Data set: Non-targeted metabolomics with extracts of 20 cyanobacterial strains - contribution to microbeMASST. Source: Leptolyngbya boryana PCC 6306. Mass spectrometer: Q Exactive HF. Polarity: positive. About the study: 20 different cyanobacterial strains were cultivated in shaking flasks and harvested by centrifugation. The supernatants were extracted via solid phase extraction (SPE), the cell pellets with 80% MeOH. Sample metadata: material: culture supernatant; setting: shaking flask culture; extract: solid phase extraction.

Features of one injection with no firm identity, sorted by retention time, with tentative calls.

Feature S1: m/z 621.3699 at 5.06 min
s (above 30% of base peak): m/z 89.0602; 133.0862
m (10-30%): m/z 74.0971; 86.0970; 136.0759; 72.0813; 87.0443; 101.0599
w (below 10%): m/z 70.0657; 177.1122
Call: By mass alone: 136.0759 C8H10NO+, 133.0862 C6H13O3+, 101.0599 C5H9O2+, 89.0602 C4H9O2+, 87.0443 C4H7O2+, 86.0970 C5H12N+, 74.0971 C4H12N+, 72.0813 C4H10N+, 70.0657 C4H8N+. Commonly read as 136.0759 (tyrosine immonium), 133.0862 (polyethylene glycol unit), 89.0602 (polyethylene glycol unit), though other structures fit.

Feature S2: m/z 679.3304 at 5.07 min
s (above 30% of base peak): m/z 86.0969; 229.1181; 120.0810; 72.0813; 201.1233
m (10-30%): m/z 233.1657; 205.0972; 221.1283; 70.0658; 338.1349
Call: By mass alone: 120.0810 C8H10N+, 86.0969 C5H12N+, 72.0813 C4H10N+, 70.0658 C4H8N+. Commonly read as 120.0810 (phenylalanine immonium), 86.0969 (leucine or isoleucine immonium), though other structures fit.

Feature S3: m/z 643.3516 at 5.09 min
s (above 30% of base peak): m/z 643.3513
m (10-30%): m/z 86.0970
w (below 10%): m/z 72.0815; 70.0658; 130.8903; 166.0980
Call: By mass alone: 166.0980 C8H12N3O+, 86.0970 C5H12N+. Commonly read as 86.0970 (leucine or isoleucine immonium), though other structures fit.
